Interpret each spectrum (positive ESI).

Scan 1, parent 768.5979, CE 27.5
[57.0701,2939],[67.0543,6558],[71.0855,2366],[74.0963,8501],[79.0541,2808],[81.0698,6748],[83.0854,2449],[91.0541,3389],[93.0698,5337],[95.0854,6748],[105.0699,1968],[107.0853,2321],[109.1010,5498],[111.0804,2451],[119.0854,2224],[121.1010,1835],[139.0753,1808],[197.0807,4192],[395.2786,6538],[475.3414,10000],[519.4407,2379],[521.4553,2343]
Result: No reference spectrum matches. Formula: undetermined. Small ions: 139.0753 C8H11O2+, 119.0854 C9H11+, 111.0804 C7H11O+, 109.1010 C8H13+, 107.0853 C8H11+, 105.0699 C8H9+, 95.0854 C7H11+, 93.0698 C7H9+, 91.0541 C7H7+, 83.0854 C6H11+, 81.0698 C6H9+, 79.0541 C6H7+, 74.0963 C4H12N+, 71.0855 C5H11+, 67.0543 C5H7+, 57.0701 C4H9+. Often a marker: 91.0541 (benzyl or tropylium); isomers are possible.

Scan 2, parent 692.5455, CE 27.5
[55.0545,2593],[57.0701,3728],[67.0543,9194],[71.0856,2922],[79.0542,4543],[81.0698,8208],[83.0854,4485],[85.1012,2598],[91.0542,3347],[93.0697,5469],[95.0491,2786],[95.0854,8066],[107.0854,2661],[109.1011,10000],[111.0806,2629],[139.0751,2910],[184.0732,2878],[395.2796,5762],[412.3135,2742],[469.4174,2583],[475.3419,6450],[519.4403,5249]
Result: Tentative composition C41H74NO7+.
Assigned peaks: 519.4403 C33H59O4+; 475.3419 C29H47O5+; 395.2796 C23H39O5+; 139.0751 C8H11O2+; 111.0806 C7H11O+; 109.1011 C8H13+; 107.0854 C8H11+; 95.0854 C7H11+; 95.0491 C6H7O+; 93.0697 C7H9+; 91.0542 C7H7+; 85.1012 C6H13+; 83.0854 C6H11+; 81.0698 C6H9+; 79.0542 C6H7+; 71.0856 C5H11+; 67.0543 C5H7+; 57.0701 C4H9+; 55.0545 C4H7+

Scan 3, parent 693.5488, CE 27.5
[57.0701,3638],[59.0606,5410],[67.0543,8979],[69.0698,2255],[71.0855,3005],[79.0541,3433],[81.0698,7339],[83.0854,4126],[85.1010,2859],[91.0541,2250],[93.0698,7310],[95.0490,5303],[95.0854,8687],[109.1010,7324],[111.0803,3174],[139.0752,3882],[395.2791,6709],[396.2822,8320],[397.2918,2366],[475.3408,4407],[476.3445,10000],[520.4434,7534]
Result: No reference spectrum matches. Formula: undetermined. Small ions: 139.0752 C8H11O2+, 111.0803 C7H11O+, 109.1010 C8H13+, 95.0854 C7H11+, 95.0490 C6H7O+, 93.0698 C7H9+, 91.0541 C7H7+, 85.1010 C6H13+, 83.0854 C6H11+, 81.0698 C6H9+, 79.0541 C6H7+, 71.0855 C5H11+, 69.0698 C5H9+, 67.0543 C5H7+, 59.0606 C2H7N2+, 57.0701 C4H9+. Often a marker: 91.0541 (benzyl or tropylium); isomers are possible.

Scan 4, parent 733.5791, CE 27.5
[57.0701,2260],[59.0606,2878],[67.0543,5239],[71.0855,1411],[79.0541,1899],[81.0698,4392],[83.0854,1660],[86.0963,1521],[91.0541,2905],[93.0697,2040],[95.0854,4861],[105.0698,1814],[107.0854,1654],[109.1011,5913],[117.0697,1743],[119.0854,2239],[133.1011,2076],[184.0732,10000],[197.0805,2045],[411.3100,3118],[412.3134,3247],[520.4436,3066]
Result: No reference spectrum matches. Formula: undetermined. Small ions: 133.1011 C10H13+, 119.0854 C9H11+, 117.0697 C9H9+, 109.1011 C8H13+, 107.0854 C8H11+, 105.0698 C8H9+, 95.0854 C7H11+, 93.0697 C7H9+, 91.0541 C7H7+, 86.0963 C5H12N+, 83.0854 C6H11+, 81.0698 C6H9+, 79.0541 C6H7+, 71.0855 C5H11+, 67.0543 C5H7+, 59.0606 C2H7N2+, 57.0701 C4H9+. Often a marker: 91.0541 (benzyl or tropylium); isomers are possible.

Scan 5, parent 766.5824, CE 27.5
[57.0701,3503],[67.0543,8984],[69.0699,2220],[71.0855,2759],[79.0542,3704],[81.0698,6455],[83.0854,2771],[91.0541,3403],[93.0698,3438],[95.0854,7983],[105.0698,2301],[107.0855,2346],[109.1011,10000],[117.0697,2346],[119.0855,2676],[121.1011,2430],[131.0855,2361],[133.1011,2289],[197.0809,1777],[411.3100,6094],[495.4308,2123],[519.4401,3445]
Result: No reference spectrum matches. Formula: undetermined. Small ions: 133.1011 C10H13+, 131.0855 C10H11+, 119.0855 C9H11+, 117.0697 C9H9+, 109.1011 C8H13+, 107.0855 C8H11+, 105.0698 C8H9+, 95.0854 C7H11+, 93.0698 C7H9+, 91.0541 C7H7+, 83.0854 C6H11+, 81.0698 C6H9+, 79.0542 C6H7+, 71.0855 C5H11+, 69.0699 C5H9+, 67.0543 C5H7+, 57.0701 C4H9+. Often a marker: 91.0541 (benzyl or tropylium); isomers are possible.

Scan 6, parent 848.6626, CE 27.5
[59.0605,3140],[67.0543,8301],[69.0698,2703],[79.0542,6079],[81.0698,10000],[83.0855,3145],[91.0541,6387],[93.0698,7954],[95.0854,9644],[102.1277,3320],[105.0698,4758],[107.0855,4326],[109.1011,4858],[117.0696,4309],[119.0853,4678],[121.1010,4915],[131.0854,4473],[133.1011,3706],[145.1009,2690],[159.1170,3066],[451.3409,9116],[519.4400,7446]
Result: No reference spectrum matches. Formula: undetermined. Small ions: 159.1170 C12H15+, 145.1009 C11H13+, 133.1011 C10H13+, 131.0854 C10H11+, 119.0853 C9H11+, 117.0696 C9H9+, 109.1011 C8H13+, 107.0855 C8H11+, 105.0698 C8H9+, 102.1277 C6H16N+, 95.0854 C7H11+, 93.0698 C7H9+, 91.0541 C7H7+, 83.0855 C6H11+, 81.0698 C6H9+, 79.0542 C6H7+, 69.0698 C5H9+, 67.0543 C5H7+, 59.0605 C2H7N2+. Often a marker: 91.0541 (benzyl or tropylium); isomers are possible.

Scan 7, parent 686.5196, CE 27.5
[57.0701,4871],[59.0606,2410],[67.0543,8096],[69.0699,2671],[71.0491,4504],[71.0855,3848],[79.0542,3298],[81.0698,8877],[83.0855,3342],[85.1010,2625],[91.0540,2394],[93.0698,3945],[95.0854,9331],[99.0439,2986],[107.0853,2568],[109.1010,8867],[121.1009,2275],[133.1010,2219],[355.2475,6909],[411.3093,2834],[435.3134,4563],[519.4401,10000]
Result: Tentative composition C38H72NO9+.
Assigned peaks: 519.4401 C33H59O4+; 411.3093 C24H43O5+; 355.2475 C20H35O5+; 133.1010 C10H13+; 109.1010 C8H13+; 107.0853 C8H11+; 99.0439 C5H7O2+; 95.0854 C7H11+; 93.0698 C7H9+; 91.0540 C7H7+; 85.1010 C6H13+; 83.0855 C6H11+; 81.0698 C6H9+; 79.0542 C6H7+; 71.0855 C5H11+; 71.0491 C4H7O+; 69.0699 C5H9+; 67.0543 C5H7+; 57.0701 C4H9+

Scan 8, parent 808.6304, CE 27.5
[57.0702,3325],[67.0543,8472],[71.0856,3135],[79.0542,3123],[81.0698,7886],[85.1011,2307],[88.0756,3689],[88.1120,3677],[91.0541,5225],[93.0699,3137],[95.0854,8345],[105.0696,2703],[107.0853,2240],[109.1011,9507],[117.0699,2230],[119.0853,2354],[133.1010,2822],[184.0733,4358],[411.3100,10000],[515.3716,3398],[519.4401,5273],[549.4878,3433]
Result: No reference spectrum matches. Formula: undetermined. Small ions: 133.1010 C10H13+, 119.0853 C9H11+, 117.0699 C9H9+, 109.1011 C8H13+, 107.0853 C8H11+, 105.0696 C8H9+, 95.0854 C7H11+, 93.0699 C7H9+, 91.0541 C7H7+, 88.1120 C5H14N+, 88.0756 C4H10NO+, 85.1011 C6H13+, 81.0698 C6H9+, 79.0542 C6H7+, 71.0856 C5H11+, 67.0543 C5H7+, 57.0702 C4H9+. Often a marker: 91.0541 (benzyl or tropylium); isomers are possible.

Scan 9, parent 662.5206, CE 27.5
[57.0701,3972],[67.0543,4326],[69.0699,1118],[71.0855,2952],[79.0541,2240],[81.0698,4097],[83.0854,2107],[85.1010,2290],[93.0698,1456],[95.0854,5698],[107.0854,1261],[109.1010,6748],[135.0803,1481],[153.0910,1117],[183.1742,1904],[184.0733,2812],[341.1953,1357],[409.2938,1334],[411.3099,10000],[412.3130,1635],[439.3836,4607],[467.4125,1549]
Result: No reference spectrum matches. Formula: undetermined. Small ions: 153.0910 C9H13O2+, 135.0803 C9H11O+, 109.1010 C8H13+, 107.0854 C8H11+, 95.0854 C7H11+, 93.0698 C7H9+, 85.1010 C6H13+, 83.0854 C6H11+, 81.0698 C6H9+, 79.0541 C6H7+, 71.0855 C5H11+, 69.0699 C5H9+, 67.0543 C5H7+, 57.0701 C4H9+.

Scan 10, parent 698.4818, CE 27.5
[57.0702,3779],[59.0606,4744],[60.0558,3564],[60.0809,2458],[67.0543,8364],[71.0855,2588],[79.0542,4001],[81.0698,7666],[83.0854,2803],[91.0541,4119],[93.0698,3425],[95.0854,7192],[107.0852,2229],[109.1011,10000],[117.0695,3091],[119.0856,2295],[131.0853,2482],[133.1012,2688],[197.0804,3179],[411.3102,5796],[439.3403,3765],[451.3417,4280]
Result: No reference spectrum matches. Tentative formulas, best first: C38H68NO10+, score 0.24. Small ions: 133.1012 C10H13+, 131.0853 C10H11+, 119.0856 C9H11+, 117.0695 C9H9+, 109.1011 C8H13+, 107.0852 C8H11+, 95.0854 C7H11+, 93.0698 C7H9+, 91.0541 C7H7+, 83.0854 C6H11+, 81.0698 C6H9+, 79.0542 C6H7+, 71.0855 C5H11+, 67.0543 C5H7+, 60.0809 C3H10N+, 59.0606 C2H7N2+, 57.0702 C4H9+. Often a marker: 91.0541 (benzyl or tropylium); isomers are possible.

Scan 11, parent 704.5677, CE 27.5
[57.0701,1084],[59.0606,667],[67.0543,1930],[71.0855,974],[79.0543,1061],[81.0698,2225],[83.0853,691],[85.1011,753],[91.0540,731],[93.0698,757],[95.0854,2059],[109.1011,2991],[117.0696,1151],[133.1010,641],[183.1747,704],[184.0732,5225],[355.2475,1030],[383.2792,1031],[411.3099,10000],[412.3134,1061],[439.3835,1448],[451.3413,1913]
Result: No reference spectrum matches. Formula: undetermined. Small ions: 133.1010 C10H13+, 117.0696 C9H9+, 109.1011 C8H13+, 95.0854 C7H11+, 93.0698 C7H9+, 91.0540 C7H7+, 85.1011 C6H13+, 83.0853 C6H11+, 81.0698 C6H9+, 79.0543 C6H7+, 71.0855 C5H11+, 67.0543 C5H7+, 59.0606 C2H7N2+, 57.0701 C4H9+.

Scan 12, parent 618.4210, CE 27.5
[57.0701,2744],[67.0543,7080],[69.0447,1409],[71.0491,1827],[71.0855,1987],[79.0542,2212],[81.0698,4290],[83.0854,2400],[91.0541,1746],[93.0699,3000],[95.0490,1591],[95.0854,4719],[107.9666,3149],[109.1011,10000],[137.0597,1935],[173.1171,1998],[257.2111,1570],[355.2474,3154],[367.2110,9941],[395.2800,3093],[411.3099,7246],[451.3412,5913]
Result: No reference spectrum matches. Formula: undetermined. Small ions: 173.1171 C9H17O3+, 137.0597 C8H9O2+, 109.1011 C8H13+, 95.0854 C7H11+, 95.0490 C6H7O+, 93.0699 C7H9+, 91.0541 C7H7+, 83.0854 C6H11+, 81.0698 C6H9+, 79.0542 C6H7+, 71.0855 C5H11+, 71.0491 C4H7O+, 69.0447 C3H5N2+, 67.0543 C5H7+, 57.0701 C4H9+. Often a marker: 91.0541 (benzyl or tropylium); isomers are possible.

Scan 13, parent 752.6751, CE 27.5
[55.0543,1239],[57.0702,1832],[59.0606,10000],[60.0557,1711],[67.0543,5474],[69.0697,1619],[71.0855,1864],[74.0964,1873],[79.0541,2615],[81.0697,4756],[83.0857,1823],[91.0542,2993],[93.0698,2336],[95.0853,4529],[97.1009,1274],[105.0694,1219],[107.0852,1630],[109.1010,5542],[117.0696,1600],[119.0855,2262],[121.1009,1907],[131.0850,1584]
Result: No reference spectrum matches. Formula: undetermined. Small ions: 131.0850 C10H11+, 119.0855 C9H11+, 117.0696 C9H9+, 109.1010 C8H13+, 107.0852 C8H11+, 105.0694 C8H9+, 97.1009 C7H13+, 95.0853 C7H11+, 93.0698 C7H9+, 91.0542 C7H7+, 83.0857 C6H11+, 81.0697 C6H9+, 79.0541 C6H7+, 74.0964 C4H12N+, 71.0855 C5H11+, 69.0697 C5H9+, 67.0543 C5H7+, 59.0606 C2H7N2+, 57.0702 C4H9+, 55.0543 C4H7+. Often a marker: 91.0542 (benzyl or tropylium); isomers are possible.

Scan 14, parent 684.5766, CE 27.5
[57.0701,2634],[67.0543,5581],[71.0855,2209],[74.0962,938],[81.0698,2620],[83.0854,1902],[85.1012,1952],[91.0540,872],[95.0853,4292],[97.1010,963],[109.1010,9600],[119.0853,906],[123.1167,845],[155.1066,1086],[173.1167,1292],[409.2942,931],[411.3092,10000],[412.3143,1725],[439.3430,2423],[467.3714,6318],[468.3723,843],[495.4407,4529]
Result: Tentative composition C40H78NO7+.
Assigned peaks: 495.4407 C31H59O4+; 467.3714 C28H51O5+; 411.3092 C24H43O5+; 173.1167 C9H17O3+; 155.1066 C9H15O2+; 119.0853 C9H11+; 109.1010 C8H13+; 97.1010 C7H13+; 95.0853 C7H11+; 91.0540 C7H7+; 85.1012 C6H13+; 83.0854 C6H11+; 81.0698 C6H9+; 71.0855 C5H11+; 67.0543 C5H7+; 57.0701 C4H9+

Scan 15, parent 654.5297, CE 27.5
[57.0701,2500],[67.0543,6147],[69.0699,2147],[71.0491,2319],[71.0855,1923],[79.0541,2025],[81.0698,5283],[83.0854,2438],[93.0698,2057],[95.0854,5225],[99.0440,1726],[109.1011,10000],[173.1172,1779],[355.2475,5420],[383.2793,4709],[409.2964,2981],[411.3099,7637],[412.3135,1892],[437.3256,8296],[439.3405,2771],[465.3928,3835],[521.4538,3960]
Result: Tentative composition C38H72NO7+.
Assigned peaks: 465.3928 C29H53O4+; 439.3405 C26H47O5+; 437.3256 C26H45O5+; 411.3099 C24H43O5+; 383.2793 C22H39O5+; 355.2475 C20H35O5+; 173.1172 C9H17O3+; 109.1011 C8H13+; 99.0440 C5H7O2+; 95.0854 C7H11+; 93.0698 C7H9+; 83.0854 C6H11+; 81.0698 C6H9+; 79.0541 C6H7+; 71.0855 C5H11+; 71.0491 C4H7O+; 69.0699 C5H9+; 67.0543 C5H7+; 57.0701 C4H9+

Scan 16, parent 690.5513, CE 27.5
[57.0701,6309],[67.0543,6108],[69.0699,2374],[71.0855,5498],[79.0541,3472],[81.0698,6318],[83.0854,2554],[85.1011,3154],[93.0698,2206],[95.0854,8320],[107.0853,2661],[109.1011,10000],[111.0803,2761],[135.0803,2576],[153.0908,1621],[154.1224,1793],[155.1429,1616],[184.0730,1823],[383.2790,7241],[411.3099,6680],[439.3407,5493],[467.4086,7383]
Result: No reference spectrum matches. Formula: undetermined. Small ions: 155.1429 C10H19O+, 154.1224 C9H16NO+, 153.0908 C9H13O2+, 135.0803 C9H11O+, 111.0803 C7H11O+, 109.1011 C8H13+, 107.0853 C8H11+, 95.0854 C7H11+, 93.0698 C7H9+, 85.1011 C6H13+, 83.0854 C6H11+, 81.0698 C6H9+, 79.0541 C6H7+, 71.0855 C5H11+, 69.0699 C5H9+, 67.0543 C5H7+, 57.0701 C4H9+.

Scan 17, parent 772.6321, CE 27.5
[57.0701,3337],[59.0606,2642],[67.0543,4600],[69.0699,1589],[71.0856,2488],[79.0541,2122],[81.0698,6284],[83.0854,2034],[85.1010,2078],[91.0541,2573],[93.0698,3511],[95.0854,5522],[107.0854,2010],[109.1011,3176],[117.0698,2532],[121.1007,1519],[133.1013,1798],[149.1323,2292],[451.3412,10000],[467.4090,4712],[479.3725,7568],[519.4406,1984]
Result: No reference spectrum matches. Formula: undetermined. Small ions: 149.1323 C11H17+, 133.1013 C10H13+, 117.0698 C9H9+, 109.1011 C8H13+, 107.0854 C8H11+, 95.0854 C7H11+, 93.0698 C7H9+, 91.0541 C7H7+, 85.1010 C6H13+, 83.0854 C6H11+, 81.0698 C6H9+, 79.0541 C6H7+, 71.0856 C5H11+, 69.0699 C5H9+, 67.0543 C5H7+, 59.0606 C2H7N2+, 57.0701 C4H9+. Often a marker: 91.0541 (benzyl or tropylium); isomers are possible.

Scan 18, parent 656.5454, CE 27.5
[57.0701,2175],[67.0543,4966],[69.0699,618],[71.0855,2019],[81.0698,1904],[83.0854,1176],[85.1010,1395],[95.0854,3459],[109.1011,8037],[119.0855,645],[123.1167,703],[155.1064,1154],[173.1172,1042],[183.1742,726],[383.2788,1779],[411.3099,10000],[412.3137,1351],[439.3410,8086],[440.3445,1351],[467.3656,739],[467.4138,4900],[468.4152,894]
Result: Tentative composition C38H74NO7+.
Assigned peaks: 439.3410 C26H47O5+; 411.3099 C24H43O5+; 383.2788 C22H39O5+; 183.1742 C12H23O+; 173.1172 C9H17O3+; 155.1064 C9H15O2+; 119.0855 C9H11+; 109.1011 C8H13+; 95.0854 C7H11+; 85.1010 C6H13+; 83.0854 C6H11+; 81.0698 C6H9+; 71.0855 C5H11+; 69.0699 C5H9+; 67.0543 C5H7+; 57.0701 C4H9+

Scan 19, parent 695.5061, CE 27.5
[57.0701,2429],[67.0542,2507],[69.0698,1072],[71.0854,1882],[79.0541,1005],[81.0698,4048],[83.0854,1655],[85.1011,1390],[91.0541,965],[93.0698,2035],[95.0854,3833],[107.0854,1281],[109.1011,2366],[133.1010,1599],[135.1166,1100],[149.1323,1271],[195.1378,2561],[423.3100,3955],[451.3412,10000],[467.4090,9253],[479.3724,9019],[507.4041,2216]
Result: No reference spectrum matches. Tentative formulas, best first: C38H72NaO9+, score 0.11. Small ions: 149.1323 C11H17+, 135.1166 C10H15+, 133.1010 C10H13+, 109.1011 C8H13+, 107.0854 C8H11+, 95.0854 C7H11+, 93.0698 C7H9+, 91.0541 C7H7+, 85.1011 C6H13+, 83.0854 C6H11+, 81.0698 C6H9+, 79.0541 C6H7+, 71.0854 C5H11+, 69.0698 C5H9+, 67.0542 C5H7+, 57.0701 C4H9+.

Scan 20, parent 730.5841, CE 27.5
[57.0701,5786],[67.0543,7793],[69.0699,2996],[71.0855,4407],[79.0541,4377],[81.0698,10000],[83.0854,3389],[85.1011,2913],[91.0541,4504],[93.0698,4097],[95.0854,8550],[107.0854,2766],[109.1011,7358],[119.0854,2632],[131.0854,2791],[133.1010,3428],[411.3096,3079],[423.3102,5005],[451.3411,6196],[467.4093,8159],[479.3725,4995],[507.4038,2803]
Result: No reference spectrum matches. Formula: undetermined. Small ions: 133.1010 C10H13+, 131.0854 C10H11+, 119.0854 C9H11+, 109.1011 C8H13+, 107.0854 C8H11+, 95.0854 C7H11+, 93.0698 C7H9+, 91.0541 C7H7+, 85.1011 C6H13+, 83.0854 C6H11+, 81.0698 C6H9+, 79.0541 C6H7+, 71.0855 C5H11+, 69.0699 C5H9+, 67.0543 C5H7+, 57.0701 C4H9+. Often a marker: 91.0541 (benzyl or tropylium); isomers are possible.

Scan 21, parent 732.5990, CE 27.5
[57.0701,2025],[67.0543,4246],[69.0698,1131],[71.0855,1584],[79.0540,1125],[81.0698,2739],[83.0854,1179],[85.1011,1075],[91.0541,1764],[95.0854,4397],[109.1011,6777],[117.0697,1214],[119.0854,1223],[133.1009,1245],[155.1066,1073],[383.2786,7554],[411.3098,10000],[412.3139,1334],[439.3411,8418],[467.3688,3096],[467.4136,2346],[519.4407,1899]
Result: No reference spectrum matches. Formula: undetermined. Small ions: 155.1066 C9H15O2+, 133.1009 C10H13+, 119.0854 C9H11+, 117.0697 C9H9+, 109.1011 C8H13+, 95.0854 C7H11+, 91.0541 C7H7+, 85.1011 C6H13+, 83.0854 C6H11+, 81.0698 C6H9+, 79.0540 C6H7+, 71.0855 C5H11+, 69.0698 C5H9+, 67.0543 C5H7+, 57.0701 C4H9+. Often a marker: 91.0541 (benzyl or tropylium); isomers are possible.

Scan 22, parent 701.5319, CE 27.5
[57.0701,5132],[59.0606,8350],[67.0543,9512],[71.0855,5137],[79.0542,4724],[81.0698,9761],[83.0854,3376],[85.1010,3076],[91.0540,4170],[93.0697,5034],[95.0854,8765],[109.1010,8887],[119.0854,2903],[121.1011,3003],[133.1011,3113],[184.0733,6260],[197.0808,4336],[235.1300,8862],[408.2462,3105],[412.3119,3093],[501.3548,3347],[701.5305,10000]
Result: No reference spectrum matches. Tentative formulas, best first: C39H69N6O5+, score 0.21. Small ions: 133.1011 C10H13+, 119.0854 C9H11+, 109.1010 C8H13+, 95.0854 C7H11+, 93.0697 C7H9+, 91.0540 C7H7+, 85.1010 C6H13+, 83.0854 C6H11+, 81.0698 C6H9+, 79.0542 C6H7+, 71.0855 C5H11+, 67.0543 C5H7+, 59.0606 C2H7N2+, 57.0701 C4H9+. Often a marker: 91.0540 (benzyl or tropylium); isomers are possible.
